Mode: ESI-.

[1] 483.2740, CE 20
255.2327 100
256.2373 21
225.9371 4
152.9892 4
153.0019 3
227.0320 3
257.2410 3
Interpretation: Tentatively the lipid LPG 16:0 (C22H45O9P, [M-H]-). (p = 0.63). Retention time: 1.6 min.
Fragment ions: m/z 255.2327 C16H31O2-

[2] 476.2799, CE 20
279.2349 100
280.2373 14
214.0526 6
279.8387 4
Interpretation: Likely formula C23H44NO7P ([M-H]-, ion C23H43NO7P-). Likely class: Glycerophospholipids. (p = 0.97). Retention time: 1.6 min.

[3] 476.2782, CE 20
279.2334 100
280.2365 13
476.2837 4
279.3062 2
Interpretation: Likely the lipid LPE 18:2 (C23H44NO7P, [M-H]-). (p = 0.81). Retention time: 1.6 min.
Fragment ions: m/z 279.2334 C18H31O2-; m/z 476.2837 C23H43NO7P- (precursor)

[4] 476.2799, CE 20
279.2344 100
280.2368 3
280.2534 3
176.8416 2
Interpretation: Likely the lipid LPE 18:2 (C23H44NO7P, [M-H]-). This scan alone may not settle the call. (p = 0.75). Retention time: 1.7 min.
Fragment ions: m/z 279.2344 C18H31O2-

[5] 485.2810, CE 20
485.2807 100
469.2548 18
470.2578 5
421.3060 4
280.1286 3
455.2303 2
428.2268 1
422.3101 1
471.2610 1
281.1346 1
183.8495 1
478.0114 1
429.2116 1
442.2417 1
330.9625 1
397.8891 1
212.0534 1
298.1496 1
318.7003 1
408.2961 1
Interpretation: Tentative composition C29H42O4P-. This scan alone may not settle the call. Retention time: 1.8 min.

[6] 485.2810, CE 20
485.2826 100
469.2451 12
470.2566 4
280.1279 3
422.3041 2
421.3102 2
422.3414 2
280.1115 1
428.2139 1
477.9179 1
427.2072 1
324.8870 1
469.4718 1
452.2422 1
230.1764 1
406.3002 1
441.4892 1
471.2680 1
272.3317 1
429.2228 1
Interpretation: Tentative composition C29H42O4P-. This scan alone may not settle the call. Retention time: 1.8 min.

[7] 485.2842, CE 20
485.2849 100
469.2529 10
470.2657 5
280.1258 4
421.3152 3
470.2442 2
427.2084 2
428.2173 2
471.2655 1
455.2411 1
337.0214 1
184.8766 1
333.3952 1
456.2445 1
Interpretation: Tentative composition C29H42O4P-. This scan alone may not settle the call. Retention time: 1.8 min.

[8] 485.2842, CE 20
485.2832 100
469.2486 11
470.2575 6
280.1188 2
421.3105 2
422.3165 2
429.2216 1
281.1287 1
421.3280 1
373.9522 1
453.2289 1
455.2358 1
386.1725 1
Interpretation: Tentative composition C29H42O4P-. This scan alone may not settle the call. (p = 0.72). Retention time: 1.8 min.
Fragment ions: m/z 429.2216 C25H34O4P- loss of C4H8; m/z 455.2358 C27H36O4P- loss of C2H6; m/z 469.2486 C28H38O4P- loss of CH4; m/z 470.2575 C28H39O4P-•; m/z 485.2832 C29H42O4P- (precursor)
Possible structures for C29H43O4P [M-H]- (probability): CC(C)(C)c1cc2c(c(C(C)(C)C)c1)OP(=O)(O)Oc1c(cc(C(C)(C)C)cc1C(C)(C)C)C2: 0.34; something else: 0.66

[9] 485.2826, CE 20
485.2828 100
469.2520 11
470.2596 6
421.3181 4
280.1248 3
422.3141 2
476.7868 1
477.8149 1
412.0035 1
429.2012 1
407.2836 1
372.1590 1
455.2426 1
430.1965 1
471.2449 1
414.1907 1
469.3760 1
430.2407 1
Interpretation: Tentative composition C29H42O4P-. This scan alone may not settle the call. (p = 0.72). Retention time: 1.8 min.
Fragment ions: m/z 280.1248 C15H21O3P-•; m/z 469.2520 C28H38O4P- loss of CH4; m/z 470.2596 C28H39O4P-•; m/z 485.2828 C29H42O4P- (precursor)
Possible structures for C29H43O4P [M-H]- (probability): CC(C)(C)c1cc2c(c(C(C)(C)C)c1)OP(=O)(O)Oc1c(cc(C(C)(C)C)cc1C(C)(C)C)C2: 0.34; something else: 0.66

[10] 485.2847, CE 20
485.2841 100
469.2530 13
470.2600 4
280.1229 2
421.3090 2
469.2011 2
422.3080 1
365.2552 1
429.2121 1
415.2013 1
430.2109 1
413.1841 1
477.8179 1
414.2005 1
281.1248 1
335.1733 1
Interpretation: Tentative composition C29H42O4P-. This scan alone may not settle the call. (p = 0.72). Retention time: 1.8 min.
Fragment ions: m/z 280.1229 C15H21O3P-•; m/z 469.2530 C28H38O4P- loss of CH4; m/z 470.2600 C28H39O4P-•; m/z 485.2841 C29H42O4P- (precursor)
Possible structures for C29H43O4P [M-H]- (probability): CC(C)(C)c1cc2c(c(C(C)(C)C)c1)OP(=O)(O)Oc1c(cc(C(C)(C)C)cc1C(C)(C)C)C2: 0.34; something else: 0.66

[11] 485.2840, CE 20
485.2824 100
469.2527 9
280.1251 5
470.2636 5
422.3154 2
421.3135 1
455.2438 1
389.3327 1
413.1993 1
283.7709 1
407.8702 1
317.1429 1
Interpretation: Tentative composition C29H42O4P-. This scan alone may not settle the call. (p = 0.72). Retention time: 1.8 min.
Fragment ions: m/z 280.1251 C15H21O3P-•; m/z 469.2527 C28H38O4P- loss of CH4; m/z 485.2824 C29H42O4P- (precursor)
Possible structures for C29H43O4P [M-H]- (probability): CC(C)(C)c1cc2c(c(C(C)(C)C)c1)OP(=O)(O)Oc1c(cc(C(C)(C)C)cc1C(C)(C)C)C2: 0.34; something else: 0.66

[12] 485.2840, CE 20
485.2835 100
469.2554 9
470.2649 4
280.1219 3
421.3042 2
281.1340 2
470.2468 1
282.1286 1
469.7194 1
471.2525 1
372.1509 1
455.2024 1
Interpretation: Tentative composition C29H42O4P-. This scan alone may not settle the call. Retention time: 1.8 min.

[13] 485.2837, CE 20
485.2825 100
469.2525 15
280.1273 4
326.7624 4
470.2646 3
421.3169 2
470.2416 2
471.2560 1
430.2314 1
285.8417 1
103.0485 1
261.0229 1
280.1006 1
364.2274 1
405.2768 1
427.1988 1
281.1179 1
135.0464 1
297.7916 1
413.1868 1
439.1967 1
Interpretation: Tentative composition C29H42O4P-. This scan alone may not settle the call. Retention time: 1.8 min.

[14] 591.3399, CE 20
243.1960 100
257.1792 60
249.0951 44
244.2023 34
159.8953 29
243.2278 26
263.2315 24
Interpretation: Tentative composition C29H51O12-. This scan alone may not settle the call. Some main peaks are unassigned, so the spectrum may be mixed. Retention time: 2.0 min.

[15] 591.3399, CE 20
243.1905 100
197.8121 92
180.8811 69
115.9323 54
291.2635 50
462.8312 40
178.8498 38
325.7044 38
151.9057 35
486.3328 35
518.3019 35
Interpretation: Tentative composition C29H51O12-. This scan alone may not settle the call. Some main peaks are unassigned, so the spectrum may be mixed. Retention time: 2.0 min.

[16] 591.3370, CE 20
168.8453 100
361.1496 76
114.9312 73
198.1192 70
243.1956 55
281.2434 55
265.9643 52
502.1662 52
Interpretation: Tentative composition C29H51O12-. This scan alone may not settle the call. Some main peaks are unassigned, so the spectrum may be mixed. Retention time: 2.0 min.

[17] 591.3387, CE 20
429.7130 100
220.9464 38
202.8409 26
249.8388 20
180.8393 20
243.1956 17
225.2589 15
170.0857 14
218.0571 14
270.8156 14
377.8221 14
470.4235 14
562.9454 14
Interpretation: Tentative composition C29H51O12-. This scan alone may not settle the call. Some main peaks are unassigned, so the spectrum may be mixed. Retention time: 2.0 min.

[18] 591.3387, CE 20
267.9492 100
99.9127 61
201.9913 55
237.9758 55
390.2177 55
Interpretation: Tentative composition C29H51O12-. This scan alone may not settle the call. Some main peaks are unassigned, so the spectrum may be mixed. Retention time: 2.0 min.

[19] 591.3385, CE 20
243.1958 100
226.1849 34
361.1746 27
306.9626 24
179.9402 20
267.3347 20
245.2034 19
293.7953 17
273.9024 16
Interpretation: Tentative composition C29H51O12-. This scan alone may not settle the call. Some main peaks are unassigned, so the spectrum may be mixed. Retention time: 2.0 min.

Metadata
Listed for the study as a whole: Arabidopsis thaliana, Oryza sativa, Solanum melongena, blank sample
MS platform: Waters XEVO-G2QTOF
Study: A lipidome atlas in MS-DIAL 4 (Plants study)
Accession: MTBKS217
